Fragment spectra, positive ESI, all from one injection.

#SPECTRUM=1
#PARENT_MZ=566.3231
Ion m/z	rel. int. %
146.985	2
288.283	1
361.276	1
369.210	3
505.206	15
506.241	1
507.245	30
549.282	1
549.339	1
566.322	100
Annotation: Likely the lipid LPC 20:4 (C28H50NO7P, [M+Na]+). Estimated probability 0.73. Elutes at 1.3 min.
Annotated peaks: m/z 146.985 C4H4O4P+ | m/z 507.245 C25H41NaO7P+ | m/z 566.322 precursor

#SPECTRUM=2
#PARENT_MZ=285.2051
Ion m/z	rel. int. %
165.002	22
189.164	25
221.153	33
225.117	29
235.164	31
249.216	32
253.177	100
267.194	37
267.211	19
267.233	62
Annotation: Neutral losses: H2O to 267.194. No formula scored well. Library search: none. Elutes at 0.7 min.

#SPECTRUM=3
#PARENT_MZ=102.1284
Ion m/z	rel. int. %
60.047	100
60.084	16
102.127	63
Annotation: Ion formula probably C6H16N+. Elutes at 0.1 min.

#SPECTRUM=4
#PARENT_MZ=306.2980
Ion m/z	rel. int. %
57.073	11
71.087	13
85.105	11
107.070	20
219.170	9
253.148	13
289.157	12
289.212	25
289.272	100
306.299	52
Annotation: Neutral losses: NH3 to 289.272. Small ions: 107.070 C4H11O3+. No formula scored well. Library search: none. Elutes at 1.9 min.

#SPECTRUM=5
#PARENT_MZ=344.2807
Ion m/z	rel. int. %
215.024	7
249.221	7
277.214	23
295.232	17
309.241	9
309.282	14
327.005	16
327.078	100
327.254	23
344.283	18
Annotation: Ion C19H38NO4+, likely [M+NH4]+ of C19H34O4; structure open. Elutes at 1.3 min.

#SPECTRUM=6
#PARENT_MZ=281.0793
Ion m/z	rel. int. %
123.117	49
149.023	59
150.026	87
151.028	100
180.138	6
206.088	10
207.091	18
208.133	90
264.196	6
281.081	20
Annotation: Small ions: 123.117 C9H15+. No formula scored well. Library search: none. Elutes at 0.4 min.

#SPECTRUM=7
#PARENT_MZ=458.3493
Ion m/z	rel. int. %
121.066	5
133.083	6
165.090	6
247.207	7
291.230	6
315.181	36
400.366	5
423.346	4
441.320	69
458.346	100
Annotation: No formula scored well. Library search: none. Elutes at 1.5 min.

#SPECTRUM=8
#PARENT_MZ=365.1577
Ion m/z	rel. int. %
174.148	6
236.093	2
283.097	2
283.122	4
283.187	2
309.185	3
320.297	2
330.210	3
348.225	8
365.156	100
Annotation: No formula scored well. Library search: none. Elutes at 0.4 min.

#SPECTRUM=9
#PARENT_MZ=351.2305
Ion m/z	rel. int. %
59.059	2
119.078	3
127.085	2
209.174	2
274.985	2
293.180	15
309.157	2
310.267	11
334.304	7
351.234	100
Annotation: No formula scored well. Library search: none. Elutes at 1.7 min.

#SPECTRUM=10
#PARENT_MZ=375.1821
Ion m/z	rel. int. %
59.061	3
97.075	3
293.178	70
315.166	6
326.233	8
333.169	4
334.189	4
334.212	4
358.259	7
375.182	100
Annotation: Ranked ion formulas (unconfirmed): C22H23N4O2+ (score 0.20, explains 38%). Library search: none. Elutes at 1.7 min.

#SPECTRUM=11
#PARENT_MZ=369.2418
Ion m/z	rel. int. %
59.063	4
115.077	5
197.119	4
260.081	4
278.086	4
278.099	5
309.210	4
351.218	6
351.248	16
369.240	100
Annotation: No formula scored well. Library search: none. Elutes at 0.9 min.

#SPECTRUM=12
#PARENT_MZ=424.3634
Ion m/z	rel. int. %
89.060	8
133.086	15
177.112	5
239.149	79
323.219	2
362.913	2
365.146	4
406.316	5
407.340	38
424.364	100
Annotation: Small ions: 89.060 C4H9O2+. No formula scored well. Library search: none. Elutes at 0.1 min.

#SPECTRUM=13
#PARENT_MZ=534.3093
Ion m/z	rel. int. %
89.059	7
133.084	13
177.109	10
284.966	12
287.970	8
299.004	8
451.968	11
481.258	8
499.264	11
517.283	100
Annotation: Neutral losses: NH3 to 517.283. Small ions: 89.059 C4H9O2+. No formula scored well. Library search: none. Elutes at 0.4 min.

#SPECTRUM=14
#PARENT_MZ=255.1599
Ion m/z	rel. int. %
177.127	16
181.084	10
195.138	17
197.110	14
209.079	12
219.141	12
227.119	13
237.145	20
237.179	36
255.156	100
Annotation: Neutral losses: C2H4O2 to 195.138. No formula scored well. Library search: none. Elutes at 0.5 min.

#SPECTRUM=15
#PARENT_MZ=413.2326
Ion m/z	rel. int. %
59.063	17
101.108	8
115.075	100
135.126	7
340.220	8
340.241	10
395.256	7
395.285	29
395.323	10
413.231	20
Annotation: Ion formula probably C25H33O5+. Estimated probability 0.66. Elutes at 0.9 min.
Annotated peaks: m/z 115.075 C6H11O2+ | m/z 340.241 C23H32O2+• | m/z 413.231 precursor

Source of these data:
Sample origin: Mus musculus
Sample: treatment: adipocyte conditioned medium, palmitate + oleate; material: macrophages; method: QTOF positive mode; genotype: wild type
Data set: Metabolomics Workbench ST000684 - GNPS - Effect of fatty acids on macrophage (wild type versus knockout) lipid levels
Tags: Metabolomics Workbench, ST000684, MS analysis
